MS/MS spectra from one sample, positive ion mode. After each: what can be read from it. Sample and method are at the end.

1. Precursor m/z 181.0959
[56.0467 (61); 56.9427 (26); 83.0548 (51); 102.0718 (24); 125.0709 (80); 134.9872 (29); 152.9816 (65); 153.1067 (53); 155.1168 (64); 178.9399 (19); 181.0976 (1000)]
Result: Composition C9H13N2O2+; not identified further. This scan alone may not settle the call. Observed at 0.4 min.

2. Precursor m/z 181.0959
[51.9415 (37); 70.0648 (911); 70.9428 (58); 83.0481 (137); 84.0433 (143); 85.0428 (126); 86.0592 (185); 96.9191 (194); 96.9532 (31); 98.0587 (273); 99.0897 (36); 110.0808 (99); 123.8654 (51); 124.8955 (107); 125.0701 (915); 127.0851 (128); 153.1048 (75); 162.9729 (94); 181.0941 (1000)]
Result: Candidate ion formulas, none certain: C9H13N2O2+, score 0.74. If C9H13N2O2+: fragment formulas: 127.0851 C6H11N2O+, 125.0701 C6H9N2O+, 98.0587 C5H8NO+, 86.0592 C4H8NO+, 84.0433 C4H6NO+, 83.0481 C5H7O+, 70.0648 C4H8N+. Observed at 0.4 min.

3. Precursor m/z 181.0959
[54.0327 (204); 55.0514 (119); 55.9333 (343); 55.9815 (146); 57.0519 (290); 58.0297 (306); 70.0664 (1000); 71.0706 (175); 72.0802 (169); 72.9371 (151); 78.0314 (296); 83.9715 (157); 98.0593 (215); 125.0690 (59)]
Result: Tentative composition C9H13N2O2+. (p = 0.59). Observed at 0.4 min.
Fragment ions: 125.0690: C6H9N2O+ (loss of C3H4O); 98.0593: C5H8NO+ (loss of C4H5NO); 72.0802: C4H10N+ (loss of C5H3NO2); 70.0664: C4H8N+ (loss of C5H5NO2); 58.0297: C2H4NO+ (loss of C7H9NO); 54.0327: C3H4N+ (loss of C6H9NO2)

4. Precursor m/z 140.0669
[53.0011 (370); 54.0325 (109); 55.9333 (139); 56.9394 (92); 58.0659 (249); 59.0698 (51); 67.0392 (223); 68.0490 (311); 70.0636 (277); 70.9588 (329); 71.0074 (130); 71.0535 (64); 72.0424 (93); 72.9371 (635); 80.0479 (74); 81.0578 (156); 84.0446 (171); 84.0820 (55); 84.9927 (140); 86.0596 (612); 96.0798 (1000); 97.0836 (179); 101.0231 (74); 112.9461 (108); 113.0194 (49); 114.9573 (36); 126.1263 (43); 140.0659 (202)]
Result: Tentative composition C5H11NNaO2+. This scan alone may not settle the call. Observed at 0.5 min.

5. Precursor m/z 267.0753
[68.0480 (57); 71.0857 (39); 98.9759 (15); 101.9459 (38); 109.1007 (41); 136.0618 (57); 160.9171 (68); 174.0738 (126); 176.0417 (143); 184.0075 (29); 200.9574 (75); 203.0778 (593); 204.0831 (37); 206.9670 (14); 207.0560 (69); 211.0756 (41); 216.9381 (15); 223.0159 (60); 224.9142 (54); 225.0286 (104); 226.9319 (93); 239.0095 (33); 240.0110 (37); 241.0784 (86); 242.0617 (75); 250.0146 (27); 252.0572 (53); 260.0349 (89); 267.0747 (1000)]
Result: Tentative composition C10H16N2NaO3S+. This scan alone may not settle the call. (p = 0.69). Observed at 0.5 min.
Possible structures for C10H16N2O3S [M+Na]+ (probability): Cyclo(L-Pro-OMet), C[S+]([O-])CCC1NC(=O)C2CCCN2C1=O (0.26); none of these (0.74)
Fragment ions: 267.0747: C10H16N2NaO3S+ precursor; 225.0286: C7H10N2NaO3S+ (loss of C3H6); 223.0159: C7H8N2NaO3S+ (loss of C3H8); 211.0756: C9H16NaO2S+ (loss of CN2O); 207.0560: C8H12N2NaOS+ (loss of C2H4O2); 203.0778: C9H12N2NaO2+ (loss of CH4OS); 184.0075: C7H6NO3S+ (loss of C3H10NNa); 109.1007: C8H13+ (loss of C2H3N2NaO3S); 71.0857: C5H11+ (loss of C5H5N2NaO3S)

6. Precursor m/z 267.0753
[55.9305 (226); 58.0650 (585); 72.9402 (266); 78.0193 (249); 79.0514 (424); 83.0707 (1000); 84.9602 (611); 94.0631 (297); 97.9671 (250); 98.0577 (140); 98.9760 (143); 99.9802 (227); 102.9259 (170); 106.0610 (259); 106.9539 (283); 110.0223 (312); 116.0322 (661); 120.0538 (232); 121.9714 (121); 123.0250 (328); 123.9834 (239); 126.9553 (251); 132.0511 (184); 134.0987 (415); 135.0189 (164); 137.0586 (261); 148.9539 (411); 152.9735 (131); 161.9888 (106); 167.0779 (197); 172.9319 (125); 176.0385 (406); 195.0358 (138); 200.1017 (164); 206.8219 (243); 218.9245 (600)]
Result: Tentative composition C10H16N2NaO3S+. This scan alone may not settle the call. (p = 0.69). Observed at 0.5 min.
Possible structures for C10H16N2O3S [M+Na]+ (probability): Cyclo(L-Pro-OMet), C[S+]([O-])CCC1NC(=O)C2CCCN2C1=O (0.26); none of these (0.74)
Fragment ions: 176.0385: C6H10NO3S+ (loss of C4H6NNa); 167.0779: C6H12N2NaO2+ (loss of C4H4OS); 152.9735: C3H2N2NaO2S+ (loss of C7H14O); 137.0586: C8H9O2+ (loss of C2H7N2NaOS); 106.0610: C5H9NNa+ (loss of C5H7NO3S); 98.0577: C3H9NNaO+ (loss of C7H7NO2S); 97.9671: CHNNaOS+ (loss of C9H15NO2); 94.0631: C4H9NNa+ (loss of C6H7NO3S); 78.0193: CH4NO3+ (loss of C9H12NNaS); 58.0650: C3H8N+

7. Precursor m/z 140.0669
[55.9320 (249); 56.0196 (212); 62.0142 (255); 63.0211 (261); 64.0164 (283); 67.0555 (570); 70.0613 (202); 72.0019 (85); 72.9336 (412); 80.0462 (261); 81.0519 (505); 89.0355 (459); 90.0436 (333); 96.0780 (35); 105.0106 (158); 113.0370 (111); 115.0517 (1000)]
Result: Tentative composition C5H11NNaO2+. This scan alone may not settle the call. Some main peaks are unassigned, so the spectrum may be mixed. Observed at 0.5 min.

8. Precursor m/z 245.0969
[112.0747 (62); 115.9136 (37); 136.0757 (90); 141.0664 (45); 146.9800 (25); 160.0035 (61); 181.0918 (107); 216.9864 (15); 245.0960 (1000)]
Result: Tentative composition C10H17N2O3S+. Another ion of the same compound would help confirm this. Observed at 0.5 min.

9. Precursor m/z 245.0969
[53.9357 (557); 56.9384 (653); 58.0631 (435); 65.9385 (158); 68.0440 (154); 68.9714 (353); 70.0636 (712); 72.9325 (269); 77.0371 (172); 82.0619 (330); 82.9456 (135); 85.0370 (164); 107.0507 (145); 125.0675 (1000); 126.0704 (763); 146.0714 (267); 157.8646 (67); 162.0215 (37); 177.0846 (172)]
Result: Tentative composition C10H17N2O3S+. Another ion of the same compound would help confirm this. Some main peaks are unassigned, so the spectrum may be mixed. Observed at 0.5 min.

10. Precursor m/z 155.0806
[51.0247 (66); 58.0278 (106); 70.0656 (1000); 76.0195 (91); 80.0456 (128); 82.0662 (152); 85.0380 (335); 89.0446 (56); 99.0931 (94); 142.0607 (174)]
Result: [M+H]+ of C7H10N2O2; a weak lead is Cyclo-prolylglycine, O=C1NCC(=O)N2CCCC12 or something close to it. Likely class: Carboxylic acids and derivatives. (p = 0.66). Observed at 0.5 min.
Possible structures for C7H10N2O2 [M+H]+ (probability): Cyclo-prolylglycine, O=C1NCC(=O)N2CCCC12 (0.66); 3-prop-2-enylpiperazine-2,5-dione, C=CCC1NC(=O)CNC1=O (0.11); 3-propan-2-ylidenepiperazine-2,5-dione, CC(C)=C1NC(=O)CNC1=O (0.03); none of these (0.20)
Fragment ions: 85.0380: C3H5N2O+ (loss of C4H6O); 82.0662: C5H8N+ (loss of C2H3NO2); 70.0656: C4H8N+ (loss of C3H3NO2); 58.0278: C2H4NO+ (loss of C5H7NO)

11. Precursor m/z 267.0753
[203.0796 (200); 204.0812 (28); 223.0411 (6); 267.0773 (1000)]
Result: Tentative composition C10H16N2NaO3S+. This scan alone may not settle the call. (p = 0.69). Observed at 0.5 min.
Possible structures for C10H16N2O3S [M+Na]+ (probability): Cyclo(L-Pro-OMet), C[S+]([O-])CCC1NC(=O)C2CCCN2C1=O (0.26); none of these (0.74)
Fragment ions: 267.0773: C10H16N2NaO3S+ precursor; 203.0796: C9H12N2NaO2+ (loss of CH4OS)

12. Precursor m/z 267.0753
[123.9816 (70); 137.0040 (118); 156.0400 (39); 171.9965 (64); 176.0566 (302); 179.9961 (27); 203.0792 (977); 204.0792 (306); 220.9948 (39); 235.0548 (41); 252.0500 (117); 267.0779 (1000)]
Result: Tentative composition C10H16N2NaO3S+. (p = 0.70). Observed at 0.5 min.
Possible structures for C10H16N2O3S [M+Na]+ (probability): Cyclo(L-Pro-OMet), C[S+]([O-])CCC1NC(=O)C2CCCN2C1=O (0.41); none of these (0.59)
Fragment ions: 267.0779: C10H16N2NaO3S+ precursor; 203.0792: C9H12N2NaO2+ (loss of CH4OS); 123.9816: C3H3NNaOS+ (loss of C7H13NO2)

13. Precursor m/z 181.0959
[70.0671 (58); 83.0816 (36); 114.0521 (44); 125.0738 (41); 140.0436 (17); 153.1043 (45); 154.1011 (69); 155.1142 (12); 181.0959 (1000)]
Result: Tentative composition C9H13N2O2+. This scan alone may not settle the call. Observed at 0.6 min.

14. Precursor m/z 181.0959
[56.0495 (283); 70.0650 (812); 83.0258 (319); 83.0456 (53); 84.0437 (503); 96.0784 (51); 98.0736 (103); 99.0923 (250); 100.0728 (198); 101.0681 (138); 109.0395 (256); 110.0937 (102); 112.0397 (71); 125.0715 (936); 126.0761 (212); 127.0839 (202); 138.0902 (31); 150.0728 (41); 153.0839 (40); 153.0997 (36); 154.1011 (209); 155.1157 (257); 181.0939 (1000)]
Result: Fragments with one fitting formula: 112.0397 C5H6NO2+, 99.0923 C5H11N2+, 70.0650 C4H8N+, 56.0495 C3H6N+. Candidate ion formulas, none certain: C9H13N2O2+, score 0.41. Observed at 0.6 min.

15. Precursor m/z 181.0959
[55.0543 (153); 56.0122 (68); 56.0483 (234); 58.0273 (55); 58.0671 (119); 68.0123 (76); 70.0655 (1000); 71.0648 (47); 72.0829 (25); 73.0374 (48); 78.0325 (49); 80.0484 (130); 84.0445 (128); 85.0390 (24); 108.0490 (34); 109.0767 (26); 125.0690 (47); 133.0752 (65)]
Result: Composition C9H13N2O2+; not identified further. This scan alone may not settle the call. (p = 0.97). Observed at 0.6 min.
Fragment ions: 133.0752: C8H9N2+ (loss of CH4O2); 125.0690: C6H9N2O+ (loss of C3H4O); 84.0445: C4H6NO+ (loss of C5H7NO); 80.0484: C5H6N+ (loss of C4H7NO2); 78.0325: C5H4N+ (loss of C4H9NO2); 70.0655: C4H8N+ (loss of C5H5NO2); 68.0123: C3H2NO+ (loss of C6H11NO); 58.0273: C2H4NO+ (loss of C7H9NO); 56.0483: C3H6N+ (loss of C6H7NO2); 56.0122: C2H2NO+ (loss of C7H11NO); 55.0543: C4H7+ (loss of C5H6N2O2)

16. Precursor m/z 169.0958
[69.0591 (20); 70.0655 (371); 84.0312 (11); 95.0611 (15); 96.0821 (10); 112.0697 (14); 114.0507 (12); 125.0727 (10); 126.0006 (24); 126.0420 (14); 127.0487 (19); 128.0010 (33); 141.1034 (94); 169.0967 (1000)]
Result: Likely formula C8H12N2O2 ([M+H]+, ion C8H13N2O2+). (p = 0.82). Observed at 0.6 min.
Possible structures for C8H12N2O2 [M+H]+ (probability): Cyclo(-Ala-Pro), CC1N=C(O)C2CCCN2C1=O (0.34); O=C1NCCC(=O)N2CCCC12 (0.15); O=CC1CN2CCCC2C(=O)N1 (0.04); none of these (0.47)
Fragment ions: 169.0967: C8H13N2O2+ precursor; 141.1034: C7H13N2O+ (loss of CO); 127.0487: C5H7N2O2+ (loss of C3H6); 70.0655: C4H8N+ (loss of C4H5NO2)

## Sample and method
Source: Antarctic bacteria
Instrument: Agilent QTOF
Dataset: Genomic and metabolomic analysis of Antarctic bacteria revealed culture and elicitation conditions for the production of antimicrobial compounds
Keywords: Metabolome, Antarctic, Bacteria
